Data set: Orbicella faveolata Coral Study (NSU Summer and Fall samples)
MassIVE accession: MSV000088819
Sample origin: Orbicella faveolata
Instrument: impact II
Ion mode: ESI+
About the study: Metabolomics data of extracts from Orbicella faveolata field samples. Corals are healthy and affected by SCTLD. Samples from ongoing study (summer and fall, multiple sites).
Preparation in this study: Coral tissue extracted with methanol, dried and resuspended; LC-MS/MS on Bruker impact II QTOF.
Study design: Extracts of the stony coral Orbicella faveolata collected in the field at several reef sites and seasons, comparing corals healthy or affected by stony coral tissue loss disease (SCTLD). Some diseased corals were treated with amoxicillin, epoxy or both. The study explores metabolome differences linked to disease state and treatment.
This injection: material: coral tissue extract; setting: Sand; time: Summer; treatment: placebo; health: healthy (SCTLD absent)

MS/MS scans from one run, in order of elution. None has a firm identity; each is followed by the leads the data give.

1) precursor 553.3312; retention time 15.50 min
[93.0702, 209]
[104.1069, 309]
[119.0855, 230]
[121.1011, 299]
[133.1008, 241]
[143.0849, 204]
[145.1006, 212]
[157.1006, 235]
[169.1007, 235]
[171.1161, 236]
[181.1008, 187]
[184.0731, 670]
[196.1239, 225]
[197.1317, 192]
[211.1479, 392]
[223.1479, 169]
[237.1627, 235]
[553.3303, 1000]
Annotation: By mass alone: 121.1011 C9H13+, 119.0855 C9H11+, 104.1069 C5H14NO+, 93.0702 C7H9+. Possible markers: 104.1069 (choline).

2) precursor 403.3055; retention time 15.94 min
[73.0286, 37]
[136.0619, 432]
[171.1378, 1000] "C10H19O2+"
Annotation: [M+H]+ of C22H42O6; a weak lead is Triethylene glycol bis(2-ethylhexanoate), CCCCC(CC)C(=O)OCCOCCOCCOC(=O)C(CC)CCCC or something close to it. A better scan would help confirm this.
Possible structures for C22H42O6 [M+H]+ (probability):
Triethylene glycol bis(2-ethylhexanoate), CCCCC(CC)C(=O)OCCOCCOCCOC(=O)C(CC)CCCC: 0.27
CCCCC(CC)C(=O)OC(C)OCCOC(C)OC(=O)C(CC)CCCC: 0.04
other: 0.69

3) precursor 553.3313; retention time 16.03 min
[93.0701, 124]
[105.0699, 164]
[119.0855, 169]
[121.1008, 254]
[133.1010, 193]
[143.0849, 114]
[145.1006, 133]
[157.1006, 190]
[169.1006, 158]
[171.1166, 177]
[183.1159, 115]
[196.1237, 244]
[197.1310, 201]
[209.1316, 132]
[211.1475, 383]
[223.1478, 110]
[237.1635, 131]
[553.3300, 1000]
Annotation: Candidate ion formulas, none certain: C37H45O4+ (94% of fragment height). Assuming C37H45O4+: fragment formulas: 237.1635 C18H21+, 223.1478 C17H19+, 211.1475 C16H19+, 209.1316 C16H17+, 183.1159 C14H15+, 171.1166 C13H15+, 169.1006 C13H13+, 157.1006 C12H13+, 145.1006 C11H13+, 143.0849 C11H11+, 133.1010 C10H13+, 121.1008 C9H13+, 119.0855 C9H11+, 105.0699 C8H9+, 93.0701 C7H9+.

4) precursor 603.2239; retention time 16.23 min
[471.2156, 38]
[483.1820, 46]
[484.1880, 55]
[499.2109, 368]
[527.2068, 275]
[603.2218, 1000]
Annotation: Candidate ion formulas, none certain: C34H35O10+ (100% of fragment height).

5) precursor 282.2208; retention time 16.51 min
[134.0962, 1000] "C9H12N+"
[211.1346, 100] "C15H17N+•"
[282.2210, 995] "C20H28N+ (precursor)"
Annotation: Likely DBDPA, CC(C)(C)c1ccc(Nc2ccc(C(C)(C)C)cc2)cc1 (C20H27N, [M+H]+). Likely class: Benzene and substituted derivatives.
Possible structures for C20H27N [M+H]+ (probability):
DBDPA, CC(C)(C)c1ccc(Nc2ccc(C(C)(C)C)cc2)cc1: 0.77
N-phenyl-4-(2,4,4-trimethylpentan-2-yl)aniline, CC(C)(C)CC(C)(C)c1ccc(Nc2ccccc2)cc1: 0.18
other: 0.05

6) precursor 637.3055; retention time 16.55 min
[83.0494, 82] "C5H7O+"
[91.0544, 32]
[147.1166, 288] "C11H15+"
[163.0150, 56] "C5H8O4P+"
[189.1637, 38]
[227.0470, 35]
[239.0464, 171]
[260.9924, 40]
[295.1091, 59]
[337.0239, 1000] "C11H15O8P2+"
[338.0270, 131]
[393.0866, 836] "C15H23O8P2+"
[394.0899, 140]
[469.1184, 164] "C21H27O8P2+"
[525.1816, 382] "C25H35O8P2+"
[581.2438, 393] "C29H43O8P2+ (C4H8 lost)"
[637.3051, 803] "C33H51O8P2+ (precursor)"
Annotation: Tentatively CC(C)(C)c1ccc(OP2(=O)OCC3(CO2)COP(=O)(Oc2ccc(C(C)(C)C)cc2C(C)(C)C)OC3)c(C(C)(C)C)c1 (C33H50O8P2, [M+H]+). A better scan would help confirm this.
Possible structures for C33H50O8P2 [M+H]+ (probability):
CC(C)(C)c1ccc(OP2(=O)OCC3(CO2)COP(=O)(Oc2ccc(C(C)(C)C)cc2C(C)(C)C)OC3)c(C(C)(C)C)c1: 0.60
other: 0.40

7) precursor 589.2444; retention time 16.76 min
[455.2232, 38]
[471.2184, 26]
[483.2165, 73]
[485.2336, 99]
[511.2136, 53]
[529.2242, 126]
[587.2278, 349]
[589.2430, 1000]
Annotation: Ion formula probably C35H33N4O5+.

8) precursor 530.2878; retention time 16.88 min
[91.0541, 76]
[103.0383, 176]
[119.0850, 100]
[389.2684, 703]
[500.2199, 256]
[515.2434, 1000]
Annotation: Mass differences fit C2H8NO4P to 389.2684. By mass alone: 103.0383 C4H7O3+, 91.0541 C7H7+.

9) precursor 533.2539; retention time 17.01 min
[456.2312, 24]
[471.2545, 48] "C32H31N4+ (CH2O3 lost)"
[477.2623, 26]
[486.2053, 39]
[487.2486, 59] "C32H31N4O+ (CH2O2 lost)"
[500.2215, 170] "C32H28N4O2+•"
[505.2604, 84] "C32H33N4O2+ (CO lost)"
[515.2447, 780] "C33H31N4O2+ (H2O lost)"
[533.2543, 1000] "C33H33N4O3+ (precursor)"
Annotation: Ion C33H33N4O3+, likely [M+H]+ of C33H32N4O3; structure open. Likely class: Tetrapyrroles and derivatives.

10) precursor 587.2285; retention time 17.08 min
[455.2225, 117]
[468.1947, 10]
[483.2168, 255]
[487.2125, 28] "C31H27N4O2+"
[496.1885, 29]
[500.2192, 63]
[509.1964, 13] "C33H25N4O2+ (C2H6O3 lost)"
[511.2128, 238] "C33H27N4O2+ (C2H4O3 lost)"
[513.2241, 33]
[527.2069, 122] "C33H27N4O3+ (C2H4O2 lost)"
[543.2385, 95] "C34H31N4O3+ (CO2 lost)"
[545.2509, 8]
[587.2277, 1000] "C35H31N4O5+ (precursor)"
Annotation: Ion formula probably C35H31N4O5+. A better scan would help confirm this.
Possible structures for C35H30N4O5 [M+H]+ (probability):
C=CC1=C(C)c2cc3[nH]c(c(C=CC(=O)O)c3C)c3c4nc(cc5[nH]c(cc1n2)c(C)c5C=C)C(C)=C4C(=O)C3C(=O)OC: 0.27
other: 0.73

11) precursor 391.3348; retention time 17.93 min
[81.0697, 82] "C6H9+"
[95.0854, 94] "C7H11+"
[107.0855, 61] "C8H11+"
[135.1167, 44] "C10H15+"
[142.0776, 59]
[157.1005, 862] "C12H13+"
[159.1159, 286] "C12H15+"
[197.1319, 56] "C15H17+"
[391.3347, 1000] "C29H43+ (precursor)"
Annotation: Ion formula probably C29H43+. This ion alone may not settle the call.

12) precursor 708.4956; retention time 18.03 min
[104.1069, 430] "C5H14NO+"
[124.9998, 55] "C2H6O4P+"
[184.0726, 1000] "C5H15NO4P+"
[708.4948, 369] "C40H71NO7P+ (precursor)"
Annotation: A weak lead: LPC 32:6, C40H70NO7P, [M+H]+.

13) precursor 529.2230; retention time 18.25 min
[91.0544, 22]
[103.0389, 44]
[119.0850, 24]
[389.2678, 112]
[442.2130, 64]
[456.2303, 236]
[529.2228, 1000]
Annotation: By mass alone: 103.0389 C4H7O3+, 91.0544 C7H7+.

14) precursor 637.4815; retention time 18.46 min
[81.0701, 142] "C6H9+"
[93.0698, 183] "C7H9+"
[107.0853, 145] "C8H11+"
[121.1008, 157] "C9H13+"
[135.1164, 152] "C10H15+"
[145.1002, 123]
[159.1161, 107] "C12H15+"
[163.1476, 122] "C12H19+"
[173.1321, 94] "C13H17+"
[184.0722, 137] "C9H12O4+•"
[197.1311, 53]
[201.1635, 131] "C15H21+"
[225.1631, 42] "C17H21+"
[243.2095, 89] "C18H27+"
[267.2094, 84] "C20H27+"
[335.2575, 564] "C21H35O3+"
[359.2580, 121] "C23H35O3+"
[637.4811, 1000] "C41H65O5+ (precursor)"
Annotation: Ion C41H65O5+, likely [M+H]+ of C41H64O5; structure open. Likely class: Glycerolipids.

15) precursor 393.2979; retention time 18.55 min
[113.1320, 32]
[149.0227, 1000] "C8H5O3+"
[167.0333, 175] "C8H7O4+"
[393.2971, 477] "C24H41O4+ (precursor)"
Annotation: Ion formula probably C24H41O4+. A better scan would help confirm this.

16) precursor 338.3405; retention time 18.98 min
[69.0702, 74] "C5H9+"
[81.0701, 63] "C6H9+"
[83.0856, 144] "C6H11+"
[93.0700, 49] "C7H9+"
[95.0856, 82] "C7H11+"
[97.1012, 116] "C7H13+"
[100.0758, 63] "C5H10NO+"
[107.0854, 48] "C8H11+"
[109.1010, 49] "C8H13+"
[111.1167, 47] "C8H15+"
[114.0914, 55] "C6H12NO+"
[121.1009, 51] "C9H13+"
[128.1068, 32] "C7H14NO+"
[135.1165, 52] "C10H15+"
[149.1322, 31] "C11H17+"
[303.3039, 73] "C22H39+ (H2O + NH3 lost)"
[321.3144, 186] "C22H41O+ (NH3 lost)"
[338.3408, 1000] "C22H44NO+ (precursor)"
Annotation: Ion C22H44NO+, likely [M+H]+ of C22H43NO; structure open. Likely class: Fatty Acyls.

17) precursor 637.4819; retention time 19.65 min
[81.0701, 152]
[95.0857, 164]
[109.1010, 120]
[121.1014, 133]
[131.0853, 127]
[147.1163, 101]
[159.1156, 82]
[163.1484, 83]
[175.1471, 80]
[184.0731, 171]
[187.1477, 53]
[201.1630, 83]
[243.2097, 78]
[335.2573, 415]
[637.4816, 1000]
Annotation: Candidate ion formulas, none certain: C41H65O5+ (94% of fragment height). If right, neutral C41H64O5, [M+H]+. Assuming C41H65O5+: main product ions: 335.2573 C21H35O3+, 243.2097 C18H27+, 201.1630 C15H21+, 187.1477 C14H19+, 175.1471 C13H19+, 163.1484 C12H19+, 147.1163 C11H15+, 131.0853 C10H11+, 121.1014 C9H13+, 109.1010 C8H13+, 95.0857 C7H11+, 81.0701 C6H9+.

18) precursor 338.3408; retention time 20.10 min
[69.0700, 92] "C5H9+"
[83.0855, 187] "C6H11+"
[88.0756, 203] "C4H10NO+"
[95.0856, 112] "C7H11+"
[97.1010, 215] "C7H13+"
[102.0910, 131] "C5H12NO+"
[111.1166, 99] "C8H15+"
[135.1154, 66]
[338.3413, 1000] "C22H44NO+ (precursor)"
Annotation: A weak lead: FA 22:1 amide, C22H43NO, [M+H]+.

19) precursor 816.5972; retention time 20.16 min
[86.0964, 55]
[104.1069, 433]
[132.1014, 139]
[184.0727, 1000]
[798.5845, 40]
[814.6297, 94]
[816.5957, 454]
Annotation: By mass alone: 104.1069 C5H14NO+, 86.0964 C5H12N+. Possible markers: 104.1069 (choline).

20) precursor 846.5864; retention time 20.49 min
[104.1068, 886] "C5H14NO+"
[132.1016, 288] "C6H14NO2+"
[178.1067, 50] "C7H16NO4+"
[846.5858, 1000] "C52H80NO8+ (precursor)"
Annotation: Ion formula probably C52H80NO8+.

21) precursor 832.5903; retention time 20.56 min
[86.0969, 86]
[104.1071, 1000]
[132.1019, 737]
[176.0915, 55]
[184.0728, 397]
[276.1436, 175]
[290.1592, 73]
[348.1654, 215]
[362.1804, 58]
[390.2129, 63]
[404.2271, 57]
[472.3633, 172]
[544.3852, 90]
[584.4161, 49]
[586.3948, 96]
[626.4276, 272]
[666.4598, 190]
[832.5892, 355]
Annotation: By mass alone: 104.1071 C5H14NO+, 86.0969 C5H12N+. Possible markers: 104.1071 (choline).

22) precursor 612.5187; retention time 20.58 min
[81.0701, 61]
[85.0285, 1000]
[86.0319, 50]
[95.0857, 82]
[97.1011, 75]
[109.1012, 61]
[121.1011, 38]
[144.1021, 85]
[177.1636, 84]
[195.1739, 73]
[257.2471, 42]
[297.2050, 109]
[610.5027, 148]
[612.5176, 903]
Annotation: Candidate ion formulas, none certain: C36H70NO6+ (95% of fragment height). Assuming C36H70NO6+: main product ions: 297.2050 C17H29O4+, 257.2471 C16H33O2+, 195.1739 C13H23O+, 177.1636 C13H21+, 109.1012 C8H13+, 97.1011 C7H13+, 95.0857 C7H11+, 85.0285 C4H5O2+, 81.0701 C6H9+.

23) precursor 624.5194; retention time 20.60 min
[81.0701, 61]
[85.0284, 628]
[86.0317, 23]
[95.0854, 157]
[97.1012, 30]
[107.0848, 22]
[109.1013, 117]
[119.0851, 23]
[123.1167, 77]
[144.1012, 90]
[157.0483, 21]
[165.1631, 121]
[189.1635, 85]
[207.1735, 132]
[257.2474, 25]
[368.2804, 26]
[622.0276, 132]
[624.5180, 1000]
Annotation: Candidate ion formulas, none certain: C37H70NO6+ (87% of fragment height). Assuming C37H70NO6+: fragment formulas: 368.2804 C21H38NO4+, 257.2474 C16H33O2+, 207.1735 C14H23O+, 189.1635 C14H21+, 165.1631 C12H21+, 123.1167 C9H15+, 109.1013 C8H13+, 97.1012 C7H13+, 95.0854 C7H11+, 85.0284 C4H5O2+, 81.0701 C6H9+.

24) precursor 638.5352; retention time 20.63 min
[81.0704, 55] "C6H9+"
[85.0285, 824] "C4H5O2+"
[109.1013, 120] "C8H13+"
[123.1166, 109] "C9H15+"
[144.1019, 91] "C7H14NO2+"
[177.1633, 78] "C13H21+"
[636.5181, 254]
[638.5314, 1000] "C38H72NO6+ (precursor)"
Annotation: Ion formula probably C38H72NO6+.
Possible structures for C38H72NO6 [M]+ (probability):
CCCCCCCCC=CCCCCCCCC(=O)OCCCCCCCCCCCCC(=O)OC(CC(=O)O)C[N+](C)(C)C (in silico): 0.10
other: 0.90

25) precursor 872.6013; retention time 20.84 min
[86.0966, 40] "C5H12N+"
[104.1070, 830] "C5H14NO+"
[105.1103, 51]
[132.1016, 318] "C6H14NO2+"
[178.1069, 58] "C7H16NO4+"
[544.3629, 60] "C32H50NO6+"
[872.6024, 1000] "C54H82NO8+ (precursor)"
Annotation: Ion formula probably C54H82NO8+.
